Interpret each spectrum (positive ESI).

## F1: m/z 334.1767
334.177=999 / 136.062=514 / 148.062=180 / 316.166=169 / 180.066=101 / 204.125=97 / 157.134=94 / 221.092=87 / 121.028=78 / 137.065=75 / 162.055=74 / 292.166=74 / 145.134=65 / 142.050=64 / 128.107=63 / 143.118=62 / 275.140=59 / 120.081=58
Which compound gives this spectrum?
Mass differences fit H2O to 316.166, C2H2O to 292.166. Low-mass fragments fit 157.134 C8H17N2O+, 145.134 C7H17N2O+, 143.118 C7H15N2O+, 142.050 C6H8NO3+, 120.081 C8H10N+. It comes off at 151 s.

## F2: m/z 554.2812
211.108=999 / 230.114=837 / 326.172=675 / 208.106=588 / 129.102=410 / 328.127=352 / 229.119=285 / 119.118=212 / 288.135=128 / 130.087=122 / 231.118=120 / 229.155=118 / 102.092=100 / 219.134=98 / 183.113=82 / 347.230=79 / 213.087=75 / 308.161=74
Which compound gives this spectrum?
Low-mass fragments fit 130.087 C6H12NO2+, 129.102 C6H13N2O+, 119.118 C5H15N2O+, 102.092 C5H12NO+. It comes off at 153 s.

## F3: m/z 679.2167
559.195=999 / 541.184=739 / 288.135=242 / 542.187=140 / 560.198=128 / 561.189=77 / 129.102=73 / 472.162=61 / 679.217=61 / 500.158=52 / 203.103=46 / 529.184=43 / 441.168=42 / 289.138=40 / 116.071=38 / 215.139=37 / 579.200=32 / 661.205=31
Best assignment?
Low-mass fragments fit 129.102 C6H13N2O+. Tentative formulas, best first: C25H40N2NaO18+, score 0.08. It comes off at 160 s.

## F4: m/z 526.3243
298.177=999 C14H24N3O4+ / 280.166=837 C14H22N3O3+ / 383.266=723 C19H35N4O4+ / 201.124=652 C9H17N2O3+ / 312.192=532 C15H26N3O4+ / 294.182=519 C15H24N3O3+ / 393.250=501 C20H33N4O4+ / 411.261=487 C20H35N4O5+ / 197.129=429 C10H17N2O2+ / 116.071=424 C5H10NO2+ / 326.172=406 C15H24N3O5+ / 169.134=334 C9H17N2O+ / 181.097=273 C9H13N2O2+ / 199.108=266 C9H15N2O3+ / 339.240=226 C17H31N4O3+ / 229.155=224 C11H21N2O3+ / 365.256=220 C19H33N4O3+ / 308.161=182 C15H22N3O4+
Best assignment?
Likely formula C25H43N5O7 ([M+H]+, ion C25H44N5O7+). It comes off at 163 s.

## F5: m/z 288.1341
288.135=999 C15H18N3O3+ precursor / 116.071=156 C5H10NO2+ / 137.060=111 C8H9O2+ / 178.050=92 C9H8NO3+ / 162.055=53 C9H8NO2+ / 125.108=49 C7H13N2+ / 121.029=47 C7H5O2+ / 190.050=44 C10H8NO3+ loss of C5H10N2 / 146.060=34 C9H8NO+ / 128.107=32 C7H14NO+ / 123.092=29 C7H11N2+ / 168.113=25 C8H14N3O+ / 141.102=22 C7H13N2O+ / 188.068=20 / 109.065=20 C7H9O+ / 235.119=19 C13H17NO3+• / 141.016=17 C4H3N3O3+• / 111.092=15 C6H11N2+
Best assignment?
Best ion formula, uncertain: C15H18N3O3+. It comes off at 165 s.

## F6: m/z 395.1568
335.124=999 C16H19N2O6+ loss of CH4N2O / 291.134=703 C15H19N2O4+ / 378.130=436 C17H20N3O7+ loss of NH3 / 201.124=374 C9H17N2O3+ / 229.119=344 C10H17N2O4+ / 352.151=340 C16H22N3O6+ loss of HNCO / 281.114=305 C13H17N2O5+ / 175.087=297 C10H11N2O+ / 166.087=280 C9H12NO2+ / 183.113=233 C9H15N2O2+ / 219.077=196 C11H11N2O3+ / 120.081=193 C8H10N+ / 147.092=137 C9H11N2+ / 218.093=129 C11H12N3O2+ / 217.098=128 C12H13N2O2+ / 336.128=121 / 117.055=96 C5H9O3+ / 282.117=76
What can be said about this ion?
Likely formula C17H22N4O7 ([M+H]+, ion C17H23N4O7+). It comes off at 166 s.
Candidates for C17H22N4O7 [M+H]+, with the chance of each: Cc1cc2nc(C(=O)NC(N)=O)c(=O)n(CC(O)C(O)C(O)CO)c2cc1C (in silico) 0.11; other 0.89

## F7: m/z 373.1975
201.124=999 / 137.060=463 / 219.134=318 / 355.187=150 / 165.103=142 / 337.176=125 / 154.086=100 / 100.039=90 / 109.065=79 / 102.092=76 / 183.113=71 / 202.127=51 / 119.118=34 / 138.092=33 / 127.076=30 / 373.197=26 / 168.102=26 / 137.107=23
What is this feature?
Mass differences fit H2O to 355.187, 2 H2O to 337.176. Tentative formulas, best first: C17H29N2O7+, score 0.73; C18H25N6O3+, score 0.09. If right, neutral C17H28N2O7, [M+H]+. Under C17H29N2O7+: fragments: 355.187 C17H27N2O6+, 337.176 C17H25N2O5+, 219.134 C9H19N2O4+, 201.124 C9H17N2O3+, 183.113 C9H15N2O2+, 165.103 C9H13N2O+, 154.086 C8H12NO2+, 137.060 C8H9O2+, 109.065 C7H9O+, 102.092 C5H12NO+, 100.039 C4H6NO2+. It comes off at 172 s.

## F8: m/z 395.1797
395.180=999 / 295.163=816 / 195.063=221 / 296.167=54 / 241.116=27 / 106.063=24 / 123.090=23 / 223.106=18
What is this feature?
Tentative formulas, best first: C17H28N2NaO7+, score 0.09. It comes off at 173 s.

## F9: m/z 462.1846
342.164=999 / 228.132=661 C8H19N3NaO3+ / 348.154=263 / 462.185=193 C20H29N3NaO8+ precursor / 343.168=77 / 263.140=60 / 210.122=41 C8H17N3NaO2+ / 341.152=31 / 229.136=26 / 349.157=24
Identity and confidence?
Best ion formula, uncertain: C20H29N3NaO8+. This ion alone may not settle the call. It comes off at 174 s.

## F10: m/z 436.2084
418.198=999 C21H28N3O6+ loss of H2O / 275.139=382 C15H19N2O3+ / 400.187=254 C21H26N3O5+ loss of 2 H2O / 316.187=205 C14H26N3O5+ / 419.201=155 / 292.166=129 C15H22N3O3+ / 280.166=114 C14H22N3O3+ / 229.155=81 C11H21N2O3+ / 298.176=52 C14H24N3O4+ / 162.055=48 C9H8NO2+ / 239.139=42 C12H19N2O3+ / 401.191=39 / 276.143=37 / 178.050=27 / 155.118=27 / 114.091=21
Annotation?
Likely formula C21H29N3O7 ([M+H]+, ion C21H30N3O7+). It comes off at 179 s.

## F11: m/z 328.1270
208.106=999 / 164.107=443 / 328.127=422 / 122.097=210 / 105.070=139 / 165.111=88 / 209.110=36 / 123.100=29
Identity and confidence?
Low-mass fragments fit 164.107 C10H14NO+, 122.097 C8H12N+, 105.070 C8H9+. Tentative formulas, best first: C15H19N3NaO4+, score 0.10. It comes off at 179 s.

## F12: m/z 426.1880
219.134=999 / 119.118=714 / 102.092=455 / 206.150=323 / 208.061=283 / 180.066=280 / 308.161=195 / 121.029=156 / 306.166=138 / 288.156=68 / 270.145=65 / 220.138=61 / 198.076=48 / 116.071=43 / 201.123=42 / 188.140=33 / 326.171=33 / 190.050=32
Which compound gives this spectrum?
Tentative formulas, best first: C19H28N3O8+, score 0.50. If right, neutral C19H27N3O8, [M+H]+. Under C19H28N3O8+: peaks explained: 308.161 C15H22N3O4+, 306.166 C12H24N3O6+, 288.156 C12H22N3O5+, 270.145 C12H20N3O4+, 219.134 C9H19N2O4+, 208.061 C10H10NO4+, 206.150 C8H20N3O3+, 201.123 C9H17N2O3+, 198.076 C9H12NO4+, 180.066 C9H10NO3+, 121.029 C7H5O2+, 119.118 C5H15N2O+, 116.071 C5H10NO2+, 102.092 C5H12NO+. It comes off at 183 s.

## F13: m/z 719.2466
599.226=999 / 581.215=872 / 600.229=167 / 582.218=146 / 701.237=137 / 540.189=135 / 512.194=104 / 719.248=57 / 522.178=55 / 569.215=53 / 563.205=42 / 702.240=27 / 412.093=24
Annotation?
Mass differences fit H2O to 701.237. Tentative formulas, best first: C34H40FN2O14+, score 0.88; C37H39N2O13+, score 0.11. If right, neutral C34H39FN2O14, [M+H]+. It comes off at 186 s.

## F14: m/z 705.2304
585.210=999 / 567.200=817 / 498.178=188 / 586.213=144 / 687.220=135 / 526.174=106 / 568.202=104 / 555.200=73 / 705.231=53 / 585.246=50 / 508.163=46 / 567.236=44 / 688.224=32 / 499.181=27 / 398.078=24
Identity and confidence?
Mass differences fit H2O to 687.220. Tentative formulas, best first: C36H37N2O13+, score 0.22. It comes off at 188 s.

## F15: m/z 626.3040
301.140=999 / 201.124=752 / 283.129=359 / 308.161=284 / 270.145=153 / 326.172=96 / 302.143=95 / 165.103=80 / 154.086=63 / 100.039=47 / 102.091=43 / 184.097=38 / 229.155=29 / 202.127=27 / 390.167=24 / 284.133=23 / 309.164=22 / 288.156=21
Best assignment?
Low-mass fragments fit 165.103 C9H13N2O+, 154.086 C8H12NO2+. It comes off at 188 s.

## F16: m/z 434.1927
308.161=999 C15H22N3O4+ / 434.193=401 C21H28N3O7+ precursor / 416.183=191 C21H26N3O6+ loss of H2O / 162.055=169 C9H8NO2+ / 120.081=117 C8H10N+ / 273.124=83 C15H17N2O3+ / 309.165=81 / 263.139=78 C14H19N2O3+ / 188.140=77 C8H18N3O2+ / 116.071=76 C5H10NO2+ / 170.061=70 C11H8NO+ / 155.082=61 C7H11N2O2+ / 247.112=50 C18H15O+ / 296.161=50 C14H22N3O4+ / 213.124=47 C10H17N2O3+ / 127.039=46 C6H7O3+ / 131.118=45 C6H15N2O+ / 171.113=45 C8H15N2O2+
Which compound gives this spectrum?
Best ion formula, uncertain: C21H28N3O7+. It comes off at 188 s.

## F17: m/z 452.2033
434.193=999 C21H28N3O7+ loss of H2O / 308.161=942 C15H22N3O4+ / 332.182=254 C14H26N3O6+ / 416.182=246 C21H26N3O6+ loss of 2 H2O / 435.196=181 / 162.055=146 C9H8NO2+ / 273.124=108 C15H17N2O3+ / 296.161=101 C14H22N3O4+ / 309.164=100 / 245.150=76 C11H21N2O4+ / 188.140=74 C8H18N3O2+ / 314.171=65 C14H24N3O5+ / 102.091=64 C5H12NO+ / 119.118=60 C5H15N2O+ / 206.150=41 C8H20N3O3+ / 417.186=37 / 121.029=34 / 127.039=34
Identity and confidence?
Best ion formula, uncertain: C21H30N3O8+. It comes off at 189 s.

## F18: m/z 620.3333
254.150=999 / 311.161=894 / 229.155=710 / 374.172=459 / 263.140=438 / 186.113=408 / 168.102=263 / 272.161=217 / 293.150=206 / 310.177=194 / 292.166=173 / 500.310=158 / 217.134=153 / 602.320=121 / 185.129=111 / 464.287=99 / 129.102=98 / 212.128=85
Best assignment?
Tentative formulas, best first: C35H46N3O7+, score 0.21. It comes off at 190 s.

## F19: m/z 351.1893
351.190=999 C16H28N2NaO5+ precursor / 165.100=138 C7H14N2NaO+ / 167.116=28 C7H16N2NaO+ / 177.100=24 C8H14N2NaO+ / 121.029=21 C7H5O2+ / 209.079=19 C9H14NaO4+ / 333.179=18 C16H26N2NaO4+ loss of H2O / 247.142=11 C12H20N2NaO2+ / 183.111=10 C7H16N2NaO2+ / 128.107=9 C7H14NO+ / 207.063=9 C9H12NaO4+ / 288.134=7 / 291.110=7 / 137.081=6 C5H13O4+ / 150.089=6 C7H13NNaO+ / 282.106=6 / 334.213=6 / 116.071=5
What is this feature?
Best ion formula, uncertain: C16H28N2NaO5+. It comes off at 194 s.

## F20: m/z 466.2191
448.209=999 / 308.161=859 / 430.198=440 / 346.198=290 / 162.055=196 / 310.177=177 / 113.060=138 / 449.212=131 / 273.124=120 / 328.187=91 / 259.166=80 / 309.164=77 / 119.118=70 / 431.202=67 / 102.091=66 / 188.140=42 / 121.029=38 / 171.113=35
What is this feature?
Mass differences fit H2O to 448.209, 2 H2O to 430.198. Tentative formulas, best first: C22H32N3O8+, score 0.74; C23H28N7O4+, score 0.10. If right, neutral C22H31N3O8, [M+H]+. Under C22H32N3O8+: fragment formulas: 448.209 C22H30N3O7+, 430.198 C22H28N3O6+, 346.198 C15H28N3O6+, 328.187 C15H26N3O5+, 310.177 C15H24N3O4+, 308.161 C15H22N3O4+, 273.124 C15H17N2O3+, 259.166 C12H23N2O4+, 188.140 C8H18N3O2+, 162.055 C9H8NO2+, 119.118 C5H15N2O+, 113.060 C6H9O2+, 102.091 C5H12NO+. It comes off at 195 s.

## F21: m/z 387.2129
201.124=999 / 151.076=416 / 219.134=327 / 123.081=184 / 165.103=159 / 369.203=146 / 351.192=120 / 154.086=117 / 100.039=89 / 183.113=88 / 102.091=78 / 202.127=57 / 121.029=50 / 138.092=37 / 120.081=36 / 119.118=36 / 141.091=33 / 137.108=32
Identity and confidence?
Mass differences fit H2O to 369.203, 2 H2O to 351.192. Tentative formulas, best first: C18H31N2O7+, score 0.80. If right, neutral C18H30N2O7, [M+H]+. Under C18H31N2O7+: main product ions: 369.203 C18H29N2O6+, 351.192 C18H27N2O5+, 219.134 C9H19N2O4+, 201.124 C9H17N2O3+, 183.113 C9H15N2O2+, 165.103 C9H13N2O+, 154.086 C8H12NO2+, 151.076 C9H11O2+, 123.081 C8H11O+, 121.029 C7H5O2+, 102.091 C5H12NO+, 100.039 C4H6NO2+. It comes off at 197 s.

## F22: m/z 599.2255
599.226=999 C26H36N6NaO7S+ precursor / 569.215=227 C25H34N6NaO6S+ loss of CH2O / 581.215=190 C26H34N6NaO6S+ loss of H2O / 540.188=124 / 522.179=60 / 129.103=51 C6H13N2O+ / 229.155=46 / 570.219=45 / 512.194=42 / 582.218=38 / 412.094=24 / 120.081=23 C8H10N+ / 263.140=21 / 215.140=19 / 116.071=18 C5H10NO2+ / 213.125=17 / 541.192=14 / 244.129=12
What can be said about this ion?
Best ion formula, uncertain: C26H36N6NaO7S+. It comes off at 197 s.

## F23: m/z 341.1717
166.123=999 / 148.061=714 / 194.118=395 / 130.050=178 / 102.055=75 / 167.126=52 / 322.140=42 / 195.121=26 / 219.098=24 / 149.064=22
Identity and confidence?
Low-mass fragments fit 166.123 C10H16NO+, 130.050 C5H8NO3+, 102.055 C4H8NO2+. Tentative formulas, best first: C16H25N2O6+, score 0.18. It comes off at 202 s.

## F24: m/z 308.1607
308.161=999 C15H22N3O4+ precursor / 188.140=265 C8H18N3O2+ / 102.092=121 C5H12NO+ / 121.029=105 C7H5O2+ / 131.118=87 C6H15N2O+ / 141.102=76 C7H13N2O+ / 190.050=68 C10H8NO3+ / 171.113=57 C8H15N2O2+ / 178.050=57 C9H8NO3+ / 162.055=51 C9H8NO2+ / 119.118=50 C5H15N2O+ / 180.066=46 C9H10NO3+ / 114.091=37 C6H12NO+ / 289.138=30 / 189.066=29 C10H9N2O2+ / 170.129=28 C8H16N3O+ / 120.081=24 C8H10N+ / 153.103=22 C8H13N2O+
Annotation?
Best ion formula, uncertain: C15H22N3O4+. It comes off at 205 s.

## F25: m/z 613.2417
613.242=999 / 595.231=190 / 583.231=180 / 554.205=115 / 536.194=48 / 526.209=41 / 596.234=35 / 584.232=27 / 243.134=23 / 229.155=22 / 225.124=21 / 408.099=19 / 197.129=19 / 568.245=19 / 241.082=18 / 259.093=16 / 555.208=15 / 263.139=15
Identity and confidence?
Mass differences fit H2O to 595.231, CH2O to 583.231. Tentative formulas, best first: C22H42N2NaO16+, score 0.09. It comes off at 207 s.

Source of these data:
Source: Streptomyces sp.
Instrument: Q Exactive
Method: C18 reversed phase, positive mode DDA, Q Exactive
Material: culture extract
Extract: methanol
Time: 14 days
Medium: ISP-2 agar
Dataset: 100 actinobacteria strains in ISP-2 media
